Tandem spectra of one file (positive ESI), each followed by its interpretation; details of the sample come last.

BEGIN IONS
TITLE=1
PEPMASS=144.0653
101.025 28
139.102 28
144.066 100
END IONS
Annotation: Ion formula C6H10NO3+; adduct and structure open. This scan alone may not settle the call. It comes off at 10 s. Collision energy 50.

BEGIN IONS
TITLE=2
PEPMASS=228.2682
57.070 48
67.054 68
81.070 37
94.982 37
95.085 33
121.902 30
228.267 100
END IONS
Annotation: Ion formula C15H34N+; adduct and structure open. The spectrum may be mixed. It comes off at 10 s. Collision energy 50.

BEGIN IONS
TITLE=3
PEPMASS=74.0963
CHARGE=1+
46.065 9 C2H8N+
56.049 1
57.070 2 C4H9+
58.892 1
74.096 100 precursor
END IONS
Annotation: Ion formula C4H12N+; adduct and structure open. Class: Organonitrogen compounds. Possibly formed in the source. It comes off at 10 s. Collision energy 50.

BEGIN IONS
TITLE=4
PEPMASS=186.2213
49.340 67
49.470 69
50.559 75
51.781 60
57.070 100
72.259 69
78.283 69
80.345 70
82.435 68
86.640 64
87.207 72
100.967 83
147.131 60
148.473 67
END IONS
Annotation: Ion formula C12H28N+; adduct and structure open. Much of the strong signal is not assigned to this ion. The spectrum may be mixed. It comes off at 10 s. Collision energy 50.

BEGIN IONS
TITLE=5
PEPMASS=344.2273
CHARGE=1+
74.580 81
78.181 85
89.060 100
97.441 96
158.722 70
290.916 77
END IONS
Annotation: Best ion formula, uncertain: C14H34NO8+. This scan alone may not settle the call. Much of the strong signal is not assigned to this ion. It comes off at 10 s. Collision energy 50.

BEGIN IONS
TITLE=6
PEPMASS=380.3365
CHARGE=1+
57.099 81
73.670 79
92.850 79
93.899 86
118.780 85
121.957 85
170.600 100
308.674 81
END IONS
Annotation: Best ion formula, uncertain: C20H46NO5+. This scan alone may not settle the call. Much of the strong signal is not assigned to this ion. It comes off at 10 s. Collision energy 50.

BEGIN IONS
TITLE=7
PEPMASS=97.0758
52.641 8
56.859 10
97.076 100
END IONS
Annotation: Best ion formula, uncertain: C5H9N2+. This scan alone may not settle the call. It comes off at 11 s. Collision energy 50.

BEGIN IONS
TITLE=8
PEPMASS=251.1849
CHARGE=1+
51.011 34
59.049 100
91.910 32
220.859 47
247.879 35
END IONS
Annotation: Ion formula C12H27O5+; adduct and structure open. This scan alone may not settle the call. Much of the strong signal is not assigned to this ion. It comes off at 11 s. Collision energy 50.

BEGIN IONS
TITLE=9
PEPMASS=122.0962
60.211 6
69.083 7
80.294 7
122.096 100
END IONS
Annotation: Best ion formula, uncertain: C8H12N+. This ion alone may not settle the call. It comes off at 11 s. Collision energy 50.

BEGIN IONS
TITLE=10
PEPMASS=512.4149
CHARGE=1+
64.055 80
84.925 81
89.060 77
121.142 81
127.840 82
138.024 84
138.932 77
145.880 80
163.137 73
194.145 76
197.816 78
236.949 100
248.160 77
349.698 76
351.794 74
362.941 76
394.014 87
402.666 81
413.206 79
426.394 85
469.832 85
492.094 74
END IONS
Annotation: Best ion formula, uncertain: C26H58NO8+. This scan alone may not settle the call. Much of the strong signal is not assigned to this ion. It comes off at 11 s. Collision energy 50.

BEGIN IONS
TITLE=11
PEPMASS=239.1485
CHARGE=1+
71.985 14
89.059 100 C4H9O2+
95.129 18
133.086 20 C6H13O3+
END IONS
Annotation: Tentatively pentaethylene glycol, OCCOCCOCCOCCOCCO (C10H22O6, [M+H]+). Class: Organooxygen compounds. It comes off at 11 s. Collision energy 50.
Structure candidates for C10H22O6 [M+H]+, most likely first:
  0.60 pentaethylene glycol, OCCOCCOCCOCCOCCO
  0.40 none of these

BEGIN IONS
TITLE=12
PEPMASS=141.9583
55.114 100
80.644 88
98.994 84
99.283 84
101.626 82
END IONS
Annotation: Likely inorganic or metal-containing ion. This scan alone may not settle the call. It comes off at 11 s. Collision energy 50.

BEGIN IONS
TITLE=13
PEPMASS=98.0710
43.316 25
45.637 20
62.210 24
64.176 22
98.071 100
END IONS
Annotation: Ion formula C4H8N3+; adduct and structure open. This scan alone may not settle the call. It comes off at 11 s. Collision energy 50.

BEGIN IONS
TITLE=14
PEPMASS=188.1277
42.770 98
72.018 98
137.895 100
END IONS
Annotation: Best ion formula, uncertain: C9H18NO3+. This scan alone may not settle the call. Much of the strong signal is not assigned to this ion. It comes off at 12 s. Collision energy 50.

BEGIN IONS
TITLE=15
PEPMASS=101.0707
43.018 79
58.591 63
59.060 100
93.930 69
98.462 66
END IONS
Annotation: Best ion formula, uncertain: C4H9N2O+. Much of the strong signal is not assigned to this ion. It comes off at 12 s. Collision energy 50.

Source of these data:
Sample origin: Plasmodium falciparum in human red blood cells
Mass spectrometer: Thermo Orbitrap Exploris 240
Strain: PfD7-GFP
Treatment: vehicle (DMSO)
Material: red blood cells
Health: infected
Time: 8 h
Sample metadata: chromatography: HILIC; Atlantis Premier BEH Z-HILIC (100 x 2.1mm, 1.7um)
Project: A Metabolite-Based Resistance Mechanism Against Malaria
